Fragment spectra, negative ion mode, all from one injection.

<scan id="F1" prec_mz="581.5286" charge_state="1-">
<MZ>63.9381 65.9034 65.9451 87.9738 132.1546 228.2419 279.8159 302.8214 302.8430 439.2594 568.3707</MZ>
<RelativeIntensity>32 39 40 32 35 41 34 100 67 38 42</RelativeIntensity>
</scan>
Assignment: Likely inorganic or metal-containing ion. Confidence 0.65. RT = 21.1 min CE 30.

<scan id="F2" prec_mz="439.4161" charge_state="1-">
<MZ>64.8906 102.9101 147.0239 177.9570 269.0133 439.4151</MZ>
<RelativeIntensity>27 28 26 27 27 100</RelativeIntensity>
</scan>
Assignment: Best ion formula, uncertain: C28H55O3-. A better scan would help confirm this. RT = 21.1 min CE 30.

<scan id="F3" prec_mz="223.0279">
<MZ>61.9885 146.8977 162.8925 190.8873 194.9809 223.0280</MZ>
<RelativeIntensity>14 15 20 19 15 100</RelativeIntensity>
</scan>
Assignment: Likely inorganic or metal-containing ion. Confidence 0.65. RT = 21.1 min CE 30.

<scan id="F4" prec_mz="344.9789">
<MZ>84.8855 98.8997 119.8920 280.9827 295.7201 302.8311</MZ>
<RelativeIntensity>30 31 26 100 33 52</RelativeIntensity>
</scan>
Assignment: Likely inorganic or metal-containing ion. Confidence 0.65. RT = 21.1 min CE 30.

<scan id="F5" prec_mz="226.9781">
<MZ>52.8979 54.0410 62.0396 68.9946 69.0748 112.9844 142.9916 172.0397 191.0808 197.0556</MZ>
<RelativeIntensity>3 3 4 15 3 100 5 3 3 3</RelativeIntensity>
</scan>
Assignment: Best ion formula, uncertain: C4HF6O4-. RT = 21.2 min CE 30.

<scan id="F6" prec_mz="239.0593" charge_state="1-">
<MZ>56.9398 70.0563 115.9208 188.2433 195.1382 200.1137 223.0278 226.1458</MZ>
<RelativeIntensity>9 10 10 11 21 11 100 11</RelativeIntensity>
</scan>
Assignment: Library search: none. Formula candidates: C8H15O6S-, score 0.10. RT = 21.2 min CE 30.

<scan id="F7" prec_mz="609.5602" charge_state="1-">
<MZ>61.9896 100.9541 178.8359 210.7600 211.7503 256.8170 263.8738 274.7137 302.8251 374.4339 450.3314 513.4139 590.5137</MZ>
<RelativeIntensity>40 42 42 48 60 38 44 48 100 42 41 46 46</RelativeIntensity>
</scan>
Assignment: Likely inorganic or metal-containing ion. Confidence 0.65. RT = 21.2 min CE 30.

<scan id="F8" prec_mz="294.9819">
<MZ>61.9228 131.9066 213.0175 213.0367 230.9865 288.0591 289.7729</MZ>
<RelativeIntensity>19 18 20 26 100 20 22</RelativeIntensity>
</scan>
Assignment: Likely inorganic or metal-containing ion. Confidence 0.65. RT = 21.2 min CE 30.

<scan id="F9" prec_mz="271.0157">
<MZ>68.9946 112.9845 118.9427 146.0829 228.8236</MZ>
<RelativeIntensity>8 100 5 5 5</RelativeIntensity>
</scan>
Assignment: Likely inorganic or metal-containing ion. Confidence 0.65. RT = 21.3 min CE 30.

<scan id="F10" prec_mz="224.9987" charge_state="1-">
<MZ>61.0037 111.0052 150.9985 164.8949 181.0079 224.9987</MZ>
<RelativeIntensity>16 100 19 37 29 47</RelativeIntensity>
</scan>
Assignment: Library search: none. No formula scored well. Precursor loses CO2 to 181.0079, C2H2O3 to 150.9985. RT = 21.3 min CE 30.

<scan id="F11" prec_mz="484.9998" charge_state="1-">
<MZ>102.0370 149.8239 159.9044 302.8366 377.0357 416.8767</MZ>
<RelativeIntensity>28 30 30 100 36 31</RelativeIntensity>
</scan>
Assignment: Likely inorganic or metal-containing ion. Confidence 0.65. RT = 21.3 min CE 30.

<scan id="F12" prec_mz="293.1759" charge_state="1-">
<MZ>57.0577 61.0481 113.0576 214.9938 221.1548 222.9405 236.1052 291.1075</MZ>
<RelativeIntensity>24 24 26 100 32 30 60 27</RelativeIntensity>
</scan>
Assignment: Best ion formula, uncertain: C17H25O4-. Much of the strong signal is not assigned to this ion. RT = 21.3 min CE 30.

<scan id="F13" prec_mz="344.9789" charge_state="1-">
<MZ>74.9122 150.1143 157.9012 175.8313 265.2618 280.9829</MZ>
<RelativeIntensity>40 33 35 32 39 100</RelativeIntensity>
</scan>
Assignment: Likely inorganic or metal-containing ion. Confidence 0.65. RT = 21.5 min CE 30.

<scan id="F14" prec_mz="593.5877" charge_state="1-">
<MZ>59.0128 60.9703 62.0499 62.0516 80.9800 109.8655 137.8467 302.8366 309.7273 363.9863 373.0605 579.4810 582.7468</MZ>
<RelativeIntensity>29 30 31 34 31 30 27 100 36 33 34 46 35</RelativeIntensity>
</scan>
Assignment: Likely inorganic or metal-containing ion. Confidence 0.65. RT = 21.5 min CE 30.

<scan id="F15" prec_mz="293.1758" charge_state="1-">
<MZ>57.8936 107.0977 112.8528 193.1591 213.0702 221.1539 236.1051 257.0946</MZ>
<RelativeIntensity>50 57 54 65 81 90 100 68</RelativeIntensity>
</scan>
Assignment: C17H25O4-; most likely C17H26O4 as [M-H]-. No structure assigned. Much of the strong signal is not assigned to this ion. RT = 21.5 min CE 30.

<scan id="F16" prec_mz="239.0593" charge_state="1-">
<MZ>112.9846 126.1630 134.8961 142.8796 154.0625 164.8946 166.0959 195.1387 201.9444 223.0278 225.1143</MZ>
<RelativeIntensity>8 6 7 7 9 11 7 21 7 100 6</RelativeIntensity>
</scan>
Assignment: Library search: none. Formula candidates: C8H15O6S-, score 0.10. The spectrum may be mixed. RT = 21.5 min CE 30.

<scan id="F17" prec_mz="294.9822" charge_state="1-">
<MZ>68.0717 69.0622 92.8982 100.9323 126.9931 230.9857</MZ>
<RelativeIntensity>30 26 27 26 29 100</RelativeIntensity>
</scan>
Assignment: Likely inorganic or metal-containing ion. A better scan would help confirm this. Confidence 0.78. RT = 21.6 min CE 30.

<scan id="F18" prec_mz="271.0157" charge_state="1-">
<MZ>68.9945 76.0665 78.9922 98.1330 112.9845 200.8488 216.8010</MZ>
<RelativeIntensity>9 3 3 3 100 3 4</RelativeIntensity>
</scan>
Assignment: Likely inorganic or metal-containing ion. Confidence 0.65. RT = 21.6 min CE 30.

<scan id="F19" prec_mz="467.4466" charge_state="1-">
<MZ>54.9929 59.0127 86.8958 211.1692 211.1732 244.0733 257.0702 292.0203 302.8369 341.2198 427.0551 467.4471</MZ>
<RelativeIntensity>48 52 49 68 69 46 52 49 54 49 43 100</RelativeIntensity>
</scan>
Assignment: Best ion formula, uncertain: C30H59O3-. A better scan would help confirm this. Much of the strong signal is not assigned to this ion. RT = 21.6 min CE 30.

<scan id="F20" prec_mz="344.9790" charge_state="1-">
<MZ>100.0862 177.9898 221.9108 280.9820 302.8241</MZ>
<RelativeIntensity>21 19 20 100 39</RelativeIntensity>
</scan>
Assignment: Likely inorganic or metal-containing ion. Confidence 0.65. RT = 21.7 min CE 30.

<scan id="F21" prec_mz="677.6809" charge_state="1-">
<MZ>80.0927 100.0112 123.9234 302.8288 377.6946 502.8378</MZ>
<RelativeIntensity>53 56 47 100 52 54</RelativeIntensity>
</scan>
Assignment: Likely inorganic or metal-containing ion. Confidence 0.65. RT = 21.7 min CE 30.

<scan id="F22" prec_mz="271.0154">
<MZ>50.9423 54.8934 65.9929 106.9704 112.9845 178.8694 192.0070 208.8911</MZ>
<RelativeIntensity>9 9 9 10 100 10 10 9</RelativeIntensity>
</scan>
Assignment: Likely inorganic or metal-containing ion. Confidence 0.65. RT = 21.8 min CE 30.

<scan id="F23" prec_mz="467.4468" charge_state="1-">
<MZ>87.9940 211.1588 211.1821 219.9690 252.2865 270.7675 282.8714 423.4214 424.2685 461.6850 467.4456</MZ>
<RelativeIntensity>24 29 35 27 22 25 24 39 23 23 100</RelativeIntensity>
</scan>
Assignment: Best ion formula, uncertain: C30H59O3-. Much of the strong signal is not assigned to this ion. RT = 21.8 min CE 30.

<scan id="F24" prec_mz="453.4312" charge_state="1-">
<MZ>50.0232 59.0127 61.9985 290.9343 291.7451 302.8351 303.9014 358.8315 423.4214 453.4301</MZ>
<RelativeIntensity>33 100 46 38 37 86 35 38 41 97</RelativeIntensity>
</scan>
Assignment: Best ion formula, uncertain: C29H57O3-. Much of the strong signal is not assigned to this ion. RT = 21.8 min CE 30.

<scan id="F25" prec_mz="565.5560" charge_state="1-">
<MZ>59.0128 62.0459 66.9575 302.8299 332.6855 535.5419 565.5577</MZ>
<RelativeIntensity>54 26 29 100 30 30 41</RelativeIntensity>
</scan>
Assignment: Likely inorganic or metal-containing ion. Confidence 0.65. RT = 21.9 min CE 30.

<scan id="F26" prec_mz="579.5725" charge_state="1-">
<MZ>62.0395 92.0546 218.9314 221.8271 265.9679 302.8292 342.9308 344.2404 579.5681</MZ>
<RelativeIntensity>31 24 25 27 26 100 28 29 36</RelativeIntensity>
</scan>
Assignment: Likely inorganic or metal-containing ion. Confidence 0.65. RT = 21.9 min CE 30.

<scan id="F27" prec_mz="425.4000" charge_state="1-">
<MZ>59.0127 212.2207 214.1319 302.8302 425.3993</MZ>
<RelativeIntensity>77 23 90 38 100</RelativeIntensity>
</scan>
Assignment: Best ion formula, uncertain: C27H53O3-. RT = 21.9 min CE 30.

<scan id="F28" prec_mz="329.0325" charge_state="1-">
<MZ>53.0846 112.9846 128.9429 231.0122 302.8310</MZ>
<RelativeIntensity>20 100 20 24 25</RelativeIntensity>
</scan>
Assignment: Likely inorganic or metal-containing ion. Confidence 0.65. The spectrum may be mixed. RT = 22.0 min CE 30.

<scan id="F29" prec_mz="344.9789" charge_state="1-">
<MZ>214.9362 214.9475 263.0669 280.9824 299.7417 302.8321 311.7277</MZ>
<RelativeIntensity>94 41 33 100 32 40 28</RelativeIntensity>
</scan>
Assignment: Likely inorganic or metal-containing ion. Confidence 0.80. RT = 22.0 min CE 30.

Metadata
Instrument: Thermo Q Exactive HF-X Orbitrap
Run type: pooled QC
Method: data-dependent MS2, negative mode
This injection: material: Hep3B Cells; chromatography: Reversed phase; Thermo Accucore C30 (150 x 2.1mm,2.6um)
Dataset: Hep3B PNPLA3 wild type and PNPLA3(I148M) lipidomics
Accession: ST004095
